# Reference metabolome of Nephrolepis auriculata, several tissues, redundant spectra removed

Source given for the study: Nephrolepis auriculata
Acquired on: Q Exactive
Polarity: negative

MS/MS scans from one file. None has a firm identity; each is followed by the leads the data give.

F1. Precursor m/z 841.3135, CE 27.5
59.0138  160 C2H3O2-
119.0503  1000 C8H7O-
120.0537  46
Interpretation: Ion formula probably C39H53O20-.

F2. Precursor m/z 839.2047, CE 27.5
159.0453  260 C10H7O2-
201.0557  111 C12H9O3-
227.0348  168 C13H7O4-
229.0505  79 C13H9O4-
245.0457  146 C13H9O5-
255.0300  324
256.0352  53
257.0449  42
284.0329  501 C15H8O6-•
285.0404  609 C15H9O6-
286.0439  61
593.1516  1000 C27H29O15-
594.1552  207
Interpretation: Ion formula probably C40H39O20-. Likely class: Flavonoids.

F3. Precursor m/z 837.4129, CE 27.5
59.0138  1000 C2H3O2-
71.0139  93 C3H3O2-
85.0296  42 C4H5O2-
101.0245  72 C4H5O3-
113.0246  41 C5H5O3-
135.0452  51 C8H7O2-
223.1339  79 C13H19O3-
291.1815  87 C14H27O6-
415.2340  68 C21H35O8-
Interpretation: Ion formula probably C39H65O19-.

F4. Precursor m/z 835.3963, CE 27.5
59.0139  1000 C2H3O2-
71.0139  112 C3H3O2-
73.0295  44 C3H5O2-
85.0296  57 C4H5O2-
101.0245  78 C4H5O3-
113.0246  45 C5H5O3-
209.1184  67 C12H17O3-
223.1341  106 C13H19O3-
289.1659  102 C14H25O6-
Interpretation: Ion formula probably C39H63O19-.

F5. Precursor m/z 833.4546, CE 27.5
58.0059  23
59.0138  370 C2H3O2-
71.0138  220 C3H3O2-
72.9931  27 C2HO3-
83.0139  21 C4H3O2-
85.0296  53 C4H5O2-
88.9882  16 C2HO4-
89.0246  141 C3H5O3-
95.0139  24 C5H3O2-
96.9601  16
101.0246  100 C4H5O3-
113.0246  54 C5H5O3-
119.0350  36 C4H7O4-
149.0607  25 C9H9O2-
150.0688  247 C9H10O2-•
151.0720  15
163.0765  219 C10H11O2-
164.0826  21
178.1000  18
179.1077  66 C11H15O2-
432.3260  60 C27H44O4-•
446.3405  216 C28H46O4-•
447.3475  156
448.3492  24
462.3346  24
463.3429  23
833.4544  1000 C41H69O17- precursor
Interpretation: Ion formula probably C41H69O17-.

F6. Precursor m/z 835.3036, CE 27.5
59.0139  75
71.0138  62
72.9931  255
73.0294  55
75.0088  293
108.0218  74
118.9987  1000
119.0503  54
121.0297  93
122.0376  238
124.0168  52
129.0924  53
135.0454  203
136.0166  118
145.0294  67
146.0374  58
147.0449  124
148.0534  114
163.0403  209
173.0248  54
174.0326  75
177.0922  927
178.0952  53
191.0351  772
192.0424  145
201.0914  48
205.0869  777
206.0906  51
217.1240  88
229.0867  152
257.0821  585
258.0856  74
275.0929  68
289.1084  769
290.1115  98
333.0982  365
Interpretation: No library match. No confident formula. Fragments with one fitting formula: 129.0924 C7H13O2-, 119.0503 C8H7O-, 75.0088 C2H3O3-, 73.0294 C3H5O2-, 72.9931 C2HO3-, 71.0138 C3H3O2-, 59.0139 C2H3O2-.

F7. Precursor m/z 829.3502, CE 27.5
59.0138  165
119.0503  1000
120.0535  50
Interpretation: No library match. No confident formula. Fragments with one fitting formula: 119.0503 C8H7O-, 59.0138 C2H3O2-.

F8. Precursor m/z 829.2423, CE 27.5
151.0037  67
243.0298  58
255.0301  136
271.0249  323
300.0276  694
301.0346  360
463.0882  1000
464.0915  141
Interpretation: Ion C36H45O22-, likely [M+CH3COO]- of C34H42O20; structure open.
